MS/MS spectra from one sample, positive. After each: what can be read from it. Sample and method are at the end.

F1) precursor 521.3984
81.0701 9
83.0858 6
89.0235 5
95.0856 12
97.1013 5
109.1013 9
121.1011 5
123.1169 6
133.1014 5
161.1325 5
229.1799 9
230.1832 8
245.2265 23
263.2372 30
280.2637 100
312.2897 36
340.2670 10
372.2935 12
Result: Low-mass fragments fit 133.1014 C10H13+, 123.1169 C9H15+, 121.1011 C9H13+, 109.1013 C8H13+, 97.1013 C7H13+, 95.0856 C7H11+, 83.0858 C6H11+, 81.0701 C6H9+. Formula candidates: C27H57N2O5S+ (91% of fragment height). Retention time: 11.1 min.

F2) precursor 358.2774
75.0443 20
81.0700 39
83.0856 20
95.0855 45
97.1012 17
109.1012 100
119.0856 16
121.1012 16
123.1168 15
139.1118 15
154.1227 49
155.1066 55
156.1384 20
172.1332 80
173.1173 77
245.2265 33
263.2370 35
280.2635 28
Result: Low-mass fragments fit 172.1332 C9H18NO2+, 156.1384 C9H18NO+, 155.1066 C9H15O2+, 154.1227 C9H16NO+, 139.1118 C9H15O+, 123.1168 C9H15+, 121.1012 C9H13+, 119.0856 C9H11+, 109.1012 C8H13+, 97.1012 C7H13+, 95.0855 C7H11+, 83.0856 C6H11+, 81.0700 C6H9+, 75.0443 C3H7O2+. Retention time: 10.5 min.

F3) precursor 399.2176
81.0701 5 C6H9+
83.0858 4
93.0699 4 C7H9+
95.0493 3
95.0857 6 C7H11+
107.0856 3
109.1013 6 C8H13+
111.0802 3
121.1012 4
135.1169 4 C10H15+
159.0089 100 C4H8NaO3S+
200.1650 5
263.1989 9 C15H28NaO2+
274.1350 3
296.2968 4
313.1811 77 C15H30NaO3S+ loss of C4H6O2
381.3285 3
399.2180 66 C19H36NaO5S+ (precursor)
Result: Best ion formula, uncertain: C19H36NaO5S+. Retention time: 10.9 min.

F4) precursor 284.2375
81.0700 1 C6H9+
93.0697 1 C7H9+
95.0855 1 C7H11+
107.0855 1 C8H11+
109.1015 1 C8H13+
112.0758 1
113.0595 1
114.0912 1
121.1009 1 C9H13+
135.1166 1 C10H15+
157.0886 1 C11H11N+•
159.1169 1 C12H15+
172.1330 1
177.1274 1
249.1850 1
266.1270 1
267.1961 1
284.2372 100 C20H30N+ (precursor)
Result: Best ion formula, uncertain: C20H30N+. Another ion of the same compound would help confirm this. Retention time: 9.9 min.

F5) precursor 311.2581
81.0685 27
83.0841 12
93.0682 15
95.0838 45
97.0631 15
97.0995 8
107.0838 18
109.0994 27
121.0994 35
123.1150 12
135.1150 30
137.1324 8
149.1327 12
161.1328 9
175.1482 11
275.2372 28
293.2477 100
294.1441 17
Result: Best ion formula, uncertain: C19H35O3+. Another ion of the same compound would help confirm this. Retention time: 10.8 min.

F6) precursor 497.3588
95.0855 7 C7H11+
96.0809 9 C6H10N+
109.1013 8 C8H13+
114.0914 14 C6H12NO+
126.0916 6 C7H12NO+
137.0962 25 C9H13O+
154.1228 100 C9H16NO+
172.1333 66 C9H18NO2+
179.1433 9 C12H19O+
196.1697 50 C12H22NO+
214.1803 34 C12H24NO2+
250.1804 65 C15H24NO2+
268.1906 31 C15H26NO3+
292.2274 39 C18H30NO2+
310.2377 20 C18H32NO3+
348.2536 16 C21H34NO3+
366.2643 31 C21H36NO4+
384.2744 23 C21H38NO5+
Result: Best ion formula, uncertain: C27H49N2O6+. Retention time: 9.0 min.

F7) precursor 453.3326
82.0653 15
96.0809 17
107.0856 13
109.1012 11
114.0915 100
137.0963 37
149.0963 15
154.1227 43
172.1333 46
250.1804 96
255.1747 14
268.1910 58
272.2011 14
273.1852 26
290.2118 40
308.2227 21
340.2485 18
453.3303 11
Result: Formula candidates: C25H45N2O5+ (88% of fragment height). Under C25H45N2O5+: peaks explained: 340.2485 C19H34NO4+, 308.2227 C18H30NO3+, 290.2118 C18H28NO2+, 268.1910 C15H26NO3+, 250.1804 C15H24NO2+, 172.1333 C9H18NO2+, 154.1227 C9H16NO+, 149.0963 C10H13O+, 137.0963 C9H13O+, 114.0915 C6H12NO+, 109.1012 C8H13+, 107.0856 C8H11+, 96.0809 C6H10N+, 82.0653 C5H8N+. Retention time: 8.9 min.

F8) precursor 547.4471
81.0702 3
93.0700 3
95.0857 5 C7H11+
96.0808 7 C6H10N+
107.0854 3
109.1012 10 C8H13+
114.0914 11 C6H12NO+
119.0857 3
126.0913 3
137.0961 25 C9H13O+
154.1228 58 C9H16NO+
156.1386 4
172.1333 100 C9H18NO2+
250.1803 63 C15H24NO2+
268.1908 29 C15H26NO3+
398.3433 6
416.3527 14 C27H46NO2+
434.3626 10 C27H48NO3+
Result: Best ion formula, uncertain: C33H59N2O4+. Retention time: 11.2 min.

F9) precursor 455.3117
95.0856 12 C7H11+
96.0809 18 C6H10N+
97.1013 5 C7H13+
114.0915 12 C6H12NO+
123.0805 14 C8H11O+
137.0964 7 C9H13O+
140.1071 100 C8H14NO+
154.1228 15 C9H16NO+
158.1177 70 C8H16NO2+
172.1333 4
186.1491 24 C10H20NO2+
236.1648 59 C14H22NO2+
250.1805 15 C15H24NO2+
254.1753 31 C14H24NO3+
282.2066 9 C16H28NO3+
292.1914 6 C17H26NO3+
324.2174 18 C18H30NO4+
342.2281 30 C18H32NO5+
Result: Best ion formula, uncertain: C24H43N2O6+. Retention time: 8.3 min.

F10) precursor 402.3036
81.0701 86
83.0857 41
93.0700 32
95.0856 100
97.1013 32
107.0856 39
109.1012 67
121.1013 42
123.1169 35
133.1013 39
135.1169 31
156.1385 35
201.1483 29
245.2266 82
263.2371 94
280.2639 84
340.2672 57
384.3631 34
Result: Formula candidates: C22H44NO3S+ (89% of fragment height). The first would be C22H43NO3S as [M+H]+. Under C22H44NO3S+: main product ions: 340.2672 C20H38NOS+, 280.2639 C18H34NO+, 263.2371 C18H31O+, 201.1483 C11H21O3+, 156.1385 C9H18NO+, 135.1169 C10H15+, 133.1013 C10H13+, 123.1169 C9H15+, 121.1013 C9H13+, 109.1012 C8H13+, 107.0856 C8H11+, 97.1013 C7H13+, 95.0856 C7H11+, 93.0700 C7H9+, 83.0857 C6H11+, 81.0701 C6H9+. Retention time: 10.5 min.

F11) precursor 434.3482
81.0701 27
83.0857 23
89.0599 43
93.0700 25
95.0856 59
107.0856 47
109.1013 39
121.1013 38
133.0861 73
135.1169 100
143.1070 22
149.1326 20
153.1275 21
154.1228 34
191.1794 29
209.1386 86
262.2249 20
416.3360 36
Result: Formula candidates: C23H48NO6+ (91% of fragment height). Under C23H48NO6+: main product ions: 209.1386 C9H21O5+, 191.1794 C14H23+, 154.1228 C9H16NO+, 153.1275 C10H17O+, 149.1326 C11H17+, 143.1070 C8H15O2+, 135.1169 C10H15+, 121.1013 C9H13+, 109.1013 C8H13+, 107.0856 C8H11+, 95.0856 C7H11+, 93.0700 C7H9+, 83.0857 C6H11+, 81.0701 C6H9+. Retention time: 10.1 min.

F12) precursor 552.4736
84.0810 3
95.0493 3
96.0808 16 C6H10N+
99.0442 6 C5H7O2+
112.0757 66 C6H10NO+
113.0598 2
114.0915 6 C6H12NO+
130.0864 100 C6H12NO2+
149.0602 2
191.1068 4
208.1334 54 C12H18NO2+
226.1440 42 C12H20NO3+
376.3210 3
394.3319 29 C24H44NO3+
Result: Best ion formula, uncertain: C32H62N3O4+. Another ion of the same compound would help confirm this. Retention time: 11.2 min.

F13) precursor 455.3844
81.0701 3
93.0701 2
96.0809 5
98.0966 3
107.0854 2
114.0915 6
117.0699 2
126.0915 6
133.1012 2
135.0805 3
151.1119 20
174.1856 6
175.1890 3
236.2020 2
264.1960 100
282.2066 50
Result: Best ion formula, uncertain: C26H51N2O4+. Another ion of the same compound would help confirm this. Some main peaks are unassigned, so the spectrum may be mixed. Retention time: 8.0 min.

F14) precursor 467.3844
81.0700 3
95.0855 3
96.0808 7 C6H10N+
107.0855 2
109.1013 10 C8H13+
114.0914 7 C6H12NO+
119.0856 4
126.0914 3
137.0962 20 C9H13O+
154.1227 61 C9H16NO+
170.1177 2
172.1333 100 C9H18NO2+
250.1803 50 C15H24NO2+
268.1908 22 C15H26NO3+
336.2898 5 C21H38NO2+
354.3006 7 C21H40NO3+
Result: Best ion formula, uncertain: C27H51N2O4+. Retention time: 10.6 min.

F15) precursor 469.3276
96.0809 11 C6H10N+
109.1013 8 C8H13+
114.0915 10 C6H12NO+
137.0963 28 C9H13O+
140.1071 5 C8H14NO+
154.1228 100 C9H16NO+
158.1177 5 C8H16NO2+
163.0755 10 C10H11O2+
170.1179 4 C9H16NO2+
172.1334 48 C9H18NO2+
186.1491 51 C10H20NO2+
236.1646 4 C14H22NO2+
250.1805 73 C15H24NO2+
268.1910 21 C15H26NO3+
282.2067 24 C16H28NO3+
306.2065 6 C18H28NO3+
338.2331 31 C19H32NO4+
356.2434 22 C19H34NO5+
Result: Best ion formula, uncertain: C25H45N2O6+. Another ion of the same compound would help confirm this. Retention time: 8.8 min.

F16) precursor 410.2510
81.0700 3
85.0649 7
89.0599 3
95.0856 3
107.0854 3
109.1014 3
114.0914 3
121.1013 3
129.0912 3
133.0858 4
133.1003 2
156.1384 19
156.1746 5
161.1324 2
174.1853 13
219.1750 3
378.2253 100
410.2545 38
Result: Neutral losses: CH4O to 378.2253. Low-mass fragments fit 174.1853 C10H24NO+, 156.1746 C10H22N+, 156.1384 C9H18NO+, 85.0649 C5H9O+. Retention time: 7.9 min.

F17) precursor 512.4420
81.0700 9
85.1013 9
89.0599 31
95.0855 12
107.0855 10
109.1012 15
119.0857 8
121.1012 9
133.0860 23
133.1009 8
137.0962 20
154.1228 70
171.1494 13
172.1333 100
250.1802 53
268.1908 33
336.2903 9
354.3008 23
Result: Low-mass fragments fit 172.1333 C9H18NO2+, 171.1494 C9H19N2O+, 154.1228 C9H16NO+, 137.0962 C9H13O+, 133.1009 C10H13+, 133.0860 C6H13O3+, 121.1012 C9H13+, 119.0857 C9H11+, 109.1012 C8H13+, 107.0855 C8H11+, 95.0855 C7H11+, 89.0599 C4H9O2+, 85.1013 C6H13+, 81.0700 C6H9+. Possible markers: 133.0860 (polyethylene glycol unit), 89.0599 (polyethylene glycol unit). Retention time: 10.6 min.

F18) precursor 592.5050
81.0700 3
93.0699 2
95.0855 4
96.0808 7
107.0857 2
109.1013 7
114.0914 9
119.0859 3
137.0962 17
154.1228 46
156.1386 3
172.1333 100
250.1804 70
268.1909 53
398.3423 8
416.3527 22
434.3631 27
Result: Low-mass fragments fit 172.1333 C9H18NO2+, 154.1228 C9H16NO+, 137.0962 C9H13O+, 114.0914 C6H12NO+, 109.1013 C8H13+, 96.0808 C6H10N+. Formula candidates: C35H66N3O4+ (96% of fragment height). Retention time: 11.2 min.

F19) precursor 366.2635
114.0914 100 C6H12NO+
119.0856 10 C9H11+
128.1070 26 C7H14NO+
133.1012 10 C10H13+
143.0856 8 C11H11+
147.1169 11 C11H15+
156.1384 45 C9H18NO+
157.1014 11 C12H13+
159.1171 34 C12H15+
161.0964 8 C11H13O+
173.1326 24 C13H17+
187.1482 8 C14H19+
199.1483 20 C15H19+
217.1589 21 C15H21O+
235.1694 20 C15H23O2+
238.2167 37 C15H28NO+
239.2245 9
247.1374 9
Result: Best ion formula, uncertain: C21H36NO4+. Retention time: 7.9 min.

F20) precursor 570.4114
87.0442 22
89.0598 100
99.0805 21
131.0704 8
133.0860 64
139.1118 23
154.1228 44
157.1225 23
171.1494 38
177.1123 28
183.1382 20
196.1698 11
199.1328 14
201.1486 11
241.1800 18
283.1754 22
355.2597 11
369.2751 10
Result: Low-mass fragments fit 171.1494 C9H19N2O+, 157.1225 C9H17O2+, 154.1228 C9H16NO+, 139.1118 C9H15O+, 133.0860 C6H13O3+, 131.0704 C6H11O3+, 99.0805 C6H11O+, 89.0598 C4H9O2+, 87.0442 C4H7O2+. Possible markers: 133.0860 (polyethylene glycol unit), 89.0598 (polyethylene glycol unit). Formula candidates: C30H56N3O7+ (100% of fragment height). Retention time: 8.6 min.

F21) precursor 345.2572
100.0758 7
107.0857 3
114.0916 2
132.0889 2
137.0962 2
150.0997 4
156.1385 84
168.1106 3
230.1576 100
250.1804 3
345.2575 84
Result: Low-mass fragments fit 156.1385 C9H18NO+, 100.0758 C5H10NO+. Formula candidates: C18H37N2O2S+ (74% of fragment height). Retention time: 8.2 min.

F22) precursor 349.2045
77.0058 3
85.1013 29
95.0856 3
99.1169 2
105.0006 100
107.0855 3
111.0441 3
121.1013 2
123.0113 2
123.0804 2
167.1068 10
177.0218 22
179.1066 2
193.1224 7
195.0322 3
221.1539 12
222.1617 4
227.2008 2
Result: Low-mass fragments fit 85.1013 C6H13+. Formula candidates: C17H33O5S+ (95% of fragment height). Retention time: 10.3 min.

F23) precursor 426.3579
101.0598 21 C5H9O2+
107.0856 8 C8H11+
119.0857 13 C9H11+
121.1012 8 C9H13+
133.1012 11 C10H13+
143.0857 10 C11H11+
147.1169 13 C11H15+
157.1014 13 C12H13+
159.1170 42 C12H15+
161.0964 8 C11H13O+
173.1325 27 C13H17+
174.1854 100 C10H24NO+
187.1483 10 C14H19+
188.1284 11 C9H18NO3+
199.1482 22 C15H19+
217.1590 24 C15H21O+
235.1693 21
426.3594 10 C25H48NO4+ (precursor)
Result: Best ion formula, uncertain: C25H48NO4+. Retention time: 8.3 min.

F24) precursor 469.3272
107.0856 11 C8H11+
114.0914 18 C6H12NO+
137.0962 13 C9H13O+
149.0962 14 C10H13O+
150.0996 12
151.1120 19 C10H15O+
154.1228 51 C9H16NO+
168.1385 100 C10H18NO+
170.1177 10 C9H16NO2+
172.1333 35 C9H18NO2+
186.1490 83 C10H20NO2+
250.1804 34 C15H24NO2+
264.1960 92 C16H26NO2+
268.1908 16 C15H26NO3+
282.2066 45 C16H28NO3+
320.2223 12 C19H30NO3+
338.2328 54 C19H32NO4+
356.2434 25 C19H34NO5+
Result: Best ion formula, uncertain: C25H45N2O6+. Retention time: 8.0 min.

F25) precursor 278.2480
81.0701 4
95.0856 4 C7H11+
98.0965 3
100.0757 11 C5H10NO+
102.0550 2
156.1385 100 C9H18NO+
160.0792 3
174.0584 3
174.1489 4
201.1274 8
216.1418 30
218.1756 2
243.2107 2
261.2213 3
278.2477 4 C18H32NO+ (precursor)
Result: Tentatively the lipid FA 18:3 amide (C18H31NO, [M+H]+). Retention time: 9.6 min.

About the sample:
Source given for the study: environmental samples
Instrument: Q Exactive
Study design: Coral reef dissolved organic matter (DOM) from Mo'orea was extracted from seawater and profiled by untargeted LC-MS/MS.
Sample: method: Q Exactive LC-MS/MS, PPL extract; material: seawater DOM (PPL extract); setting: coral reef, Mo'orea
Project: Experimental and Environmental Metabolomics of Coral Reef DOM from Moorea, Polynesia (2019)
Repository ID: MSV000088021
